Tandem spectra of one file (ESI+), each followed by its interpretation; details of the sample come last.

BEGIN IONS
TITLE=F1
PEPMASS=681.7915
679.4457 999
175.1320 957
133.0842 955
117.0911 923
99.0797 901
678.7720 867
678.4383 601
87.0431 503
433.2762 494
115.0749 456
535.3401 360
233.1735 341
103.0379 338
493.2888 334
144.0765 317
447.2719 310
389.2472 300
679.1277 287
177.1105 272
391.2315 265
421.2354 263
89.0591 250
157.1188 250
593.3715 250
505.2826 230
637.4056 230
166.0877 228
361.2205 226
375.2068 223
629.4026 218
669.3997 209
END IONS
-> Low-mass fragments fit 144.0765 C5H10N3O2+, 89.0591 C4H9O2+. Retention time: 586 s.

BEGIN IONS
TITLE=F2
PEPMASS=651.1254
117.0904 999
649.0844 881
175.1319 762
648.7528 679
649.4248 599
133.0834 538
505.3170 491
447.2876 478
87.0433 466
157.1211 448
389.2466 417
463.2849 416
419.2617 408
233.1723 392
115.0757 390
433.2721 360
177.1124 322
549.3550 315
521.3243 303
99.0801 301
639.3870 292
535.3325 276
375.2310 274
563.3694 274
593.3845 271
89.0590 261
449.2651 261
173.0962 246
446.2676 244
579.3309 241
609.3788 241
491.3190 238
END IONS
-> Low-mass fragments fit 115.0757 C6H11O2+, 89.0590 C4H9O2+. Retention time: 590 s.

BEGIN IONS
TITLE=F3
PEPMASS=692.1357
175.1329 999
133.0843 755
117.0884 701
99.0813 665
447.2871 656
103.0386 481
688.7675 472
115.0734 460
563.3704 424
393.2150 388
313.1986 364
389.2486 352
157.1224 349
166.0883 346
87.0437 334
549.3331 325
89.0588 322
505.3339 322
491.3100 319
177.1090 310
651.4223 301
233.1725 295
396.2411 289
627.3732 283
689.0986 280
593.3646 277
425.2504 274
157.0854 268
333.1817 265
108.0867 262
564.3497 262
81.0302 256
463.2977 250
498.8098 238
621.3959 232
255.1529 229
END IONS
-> Low-mass fragments fit 103.0386 C4H7O3+, 99.0813 C6H11O+, 87.0437 C4H7O2+. Retention time: 571 s.

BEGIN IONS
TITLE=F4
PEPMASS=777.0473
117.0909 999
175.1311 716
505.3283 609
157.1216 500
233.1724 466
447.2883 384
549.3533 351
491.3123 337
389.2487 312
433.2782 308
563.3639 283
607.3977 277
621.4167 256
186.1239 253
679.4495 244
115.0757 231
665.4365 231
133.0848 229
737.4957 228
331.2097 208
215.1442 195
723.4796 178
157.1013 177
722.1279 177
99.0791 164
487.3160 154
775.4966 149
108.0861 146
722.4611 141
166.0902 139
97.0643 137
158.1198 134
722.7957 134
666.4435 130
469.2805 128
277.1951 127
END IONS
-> Low-mass fragments fit 157.1013 C12H13+, 115.0757 C6H11O2+. Retention time: 585 s.

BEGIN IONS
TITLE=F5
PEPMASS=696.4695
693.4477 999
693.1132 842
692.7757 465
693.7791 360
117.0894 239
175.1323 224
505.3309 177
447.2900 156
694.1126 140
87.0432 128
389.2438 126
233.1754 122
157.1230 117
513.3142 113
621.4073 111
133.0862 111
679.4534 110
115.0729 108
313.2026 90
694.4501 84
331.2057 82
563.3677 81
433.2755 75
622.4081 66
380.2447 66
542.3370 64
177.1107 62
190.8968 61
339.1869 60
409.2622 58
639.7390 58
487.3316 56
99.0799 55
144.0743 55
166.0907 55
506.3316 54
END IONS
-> Low-mass fragments fit 133.0862 C6H13O3+. Retention time: 588 s.

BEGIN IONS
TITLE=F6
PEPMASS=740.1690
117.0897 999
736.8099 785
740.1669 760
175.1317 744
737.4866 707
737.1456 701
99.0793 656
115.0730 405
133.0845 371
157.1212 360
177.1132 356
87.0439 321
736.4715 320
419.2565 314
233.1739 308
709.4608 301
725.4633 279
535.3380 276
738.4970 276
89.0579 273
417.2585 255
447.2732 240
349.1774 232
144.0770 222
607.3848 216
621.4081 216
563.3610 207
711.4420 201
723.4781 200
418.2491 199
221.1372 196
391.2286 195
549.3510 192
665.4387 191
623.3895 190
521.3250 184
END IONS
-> Low-mass fragments fit 144.0770 C5H10N3O2+, 87.0439 C4H7O2+. Retention time: 620 s.

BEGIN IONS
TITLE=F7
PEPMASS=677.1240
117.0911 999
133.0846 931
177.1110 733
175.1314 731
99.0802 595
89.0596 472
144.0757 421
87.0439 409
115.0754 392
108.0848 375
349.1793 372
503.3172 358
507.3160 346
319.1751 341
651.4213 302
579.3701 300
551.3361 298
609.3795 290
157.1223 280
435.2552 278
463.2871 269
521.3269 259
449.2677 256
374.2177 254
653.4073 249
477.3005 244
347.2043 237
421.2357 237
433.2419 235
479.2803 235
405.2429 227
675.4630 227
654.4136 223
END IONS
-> Low-mass fragments fit 89.0596 C4H9O2+, 87.0439 C4H7O2+. Retention time: 571 s.

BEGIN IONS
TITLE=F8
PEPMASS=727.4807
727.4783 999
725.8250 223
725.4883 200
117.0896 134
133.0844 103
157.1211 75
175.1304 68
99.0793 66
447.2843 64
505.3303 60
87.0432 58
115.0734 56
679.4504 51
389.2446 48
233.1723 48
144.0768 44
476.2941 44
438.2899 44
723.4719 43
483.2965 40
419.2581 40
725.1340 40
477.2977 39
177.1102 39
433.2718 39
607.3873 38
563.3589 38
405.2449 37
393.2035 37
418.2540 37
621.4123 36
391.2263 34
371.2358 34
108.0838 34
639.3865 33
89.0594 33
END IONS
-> Low-mass fragments fit 144.0768 C5H10N3O2+, 89.0594 C4H9O2+. Retention time: 624 s.

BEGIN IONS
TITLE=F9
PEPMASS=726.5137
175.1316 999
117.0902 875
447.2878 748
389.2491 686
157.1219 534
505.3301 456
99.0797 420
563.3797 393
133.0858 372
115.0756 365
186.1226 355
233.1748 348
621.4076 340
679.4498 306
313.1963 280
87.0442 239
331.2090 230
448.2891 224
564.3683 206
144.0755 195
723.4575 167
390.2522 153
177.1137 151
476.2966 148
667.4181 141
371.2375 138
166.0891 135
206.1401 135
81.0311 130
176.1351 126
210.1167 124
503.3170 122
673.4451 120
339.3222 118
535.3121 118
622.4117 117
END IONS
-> Low-mass fragments fit 115.0756 C6H11O2+, 87.0442 C4H7O2+. Retention time: 577 s.

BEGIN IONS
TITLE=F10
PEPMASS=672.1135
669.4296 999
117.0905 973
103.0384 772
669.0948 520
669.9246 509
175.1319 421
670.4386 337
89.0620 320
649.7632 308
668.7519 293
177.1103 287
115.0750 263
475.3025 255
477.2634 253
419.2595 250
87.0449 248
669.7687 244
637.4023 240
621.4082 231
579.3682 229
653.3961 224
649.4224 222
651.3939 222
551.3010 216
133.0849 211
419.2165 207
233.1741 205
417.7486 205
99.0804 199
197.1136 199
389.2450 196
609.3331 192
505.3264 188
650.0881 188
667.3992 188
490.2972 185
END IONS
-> Low-mass fragments fit 103.0384 C4H7O3+, 87.0449 C4H7O2+. Retention time: 578 s.

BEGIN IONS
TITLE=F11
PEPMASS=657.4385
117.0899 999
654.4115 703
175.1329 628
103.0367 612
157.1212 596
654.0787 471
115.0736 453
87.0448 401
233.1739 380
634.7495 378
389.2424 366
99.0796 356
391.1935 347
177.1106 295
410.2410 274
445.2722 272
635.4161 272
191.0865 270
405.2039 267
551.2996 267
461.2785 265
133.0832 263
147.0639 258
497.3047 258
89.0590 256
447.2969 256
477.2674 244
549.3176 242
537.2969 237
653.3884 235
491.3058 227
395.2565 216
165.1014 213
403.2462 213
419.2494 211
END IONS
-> Low-mass fragments fit 89.0590 C4H9O2+, 87.0448 C4H7O2+. Retention time: 581 s.

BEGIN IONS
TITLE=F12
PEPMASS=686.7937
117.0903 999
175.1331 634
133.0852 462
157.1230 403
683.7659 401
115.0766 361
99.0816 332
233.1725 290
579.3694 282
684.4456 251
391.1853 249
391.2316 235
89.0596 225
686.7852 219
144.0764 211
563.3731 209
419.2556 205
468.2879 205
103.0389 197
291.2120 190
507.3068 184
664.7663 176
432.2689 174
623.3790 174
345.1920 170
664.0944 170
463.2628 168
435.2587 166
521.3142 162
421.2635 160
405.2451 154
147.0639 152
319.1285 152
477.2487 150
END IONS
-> Low-mass fragments fit 144.0764 C5H10N3O2+, 103.0389 C4H7O3+, 89.0596 C4H9O2+. Retention time: 577 s.

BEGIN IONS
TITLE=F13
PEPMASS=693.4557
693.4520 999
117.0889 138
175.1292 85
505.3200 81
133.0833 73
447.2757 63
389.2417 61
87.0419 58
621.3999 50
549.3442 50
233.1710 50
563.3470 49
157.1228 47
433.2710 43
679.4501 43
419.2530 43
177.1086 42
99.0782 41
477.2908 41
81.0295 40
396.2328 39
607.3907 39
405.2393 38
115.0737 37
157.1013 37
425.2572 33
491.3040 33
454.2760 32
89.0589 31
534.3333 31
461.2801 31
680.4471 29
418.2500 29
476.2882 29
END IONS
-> Low-mass fragments fit 157.1013 C12H13+. Retention time: 614 s.

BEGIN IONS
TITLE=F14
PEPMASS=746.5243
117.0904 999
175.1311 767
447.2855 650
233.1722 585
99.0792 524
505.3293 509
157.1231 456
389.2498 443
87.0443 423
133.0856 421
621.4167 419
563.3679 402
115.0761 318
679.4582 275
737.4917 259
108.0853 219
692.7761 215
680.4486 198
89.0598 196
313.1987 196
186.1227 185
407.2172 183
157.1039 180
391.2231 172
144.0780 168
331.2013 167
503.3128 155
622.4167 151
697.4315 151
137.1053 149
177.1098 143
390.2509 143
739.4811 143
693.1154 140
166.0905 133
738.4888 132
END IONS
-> Low-mass fragments fit 115.0761 C6H11O2+, 89.0598 C4H9O2+, 87.0443 C4H7O2+. Retention time: 589 s.

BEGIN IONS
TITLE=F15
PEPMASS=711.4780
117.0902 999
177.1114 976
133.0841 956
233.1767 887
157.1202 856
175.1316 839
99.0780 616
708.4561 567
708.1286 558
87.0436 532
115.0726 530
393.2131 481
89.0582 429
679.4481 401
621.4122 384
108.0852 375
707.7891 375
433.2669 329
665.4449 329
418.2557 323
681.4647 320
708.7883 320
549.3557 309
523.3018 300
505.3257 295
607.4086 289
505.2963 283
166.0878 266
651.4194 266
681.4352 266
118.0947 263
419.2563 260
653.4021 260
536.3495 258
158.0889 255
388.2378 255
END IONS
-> Neutral losses: CH2O to 681.4647, CH4O to 679.4481. Low-mass fragments fit 87.0436 C4H7O2+. Retention time: 583 s.

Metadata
Source: Rattus norvegicus
Instrument: impact
This injection: method: C18 reversed-phase UHPLC, positive mode, Bruker maXis Impact; material: cecal content
Tags: GNPS, Metabolomics
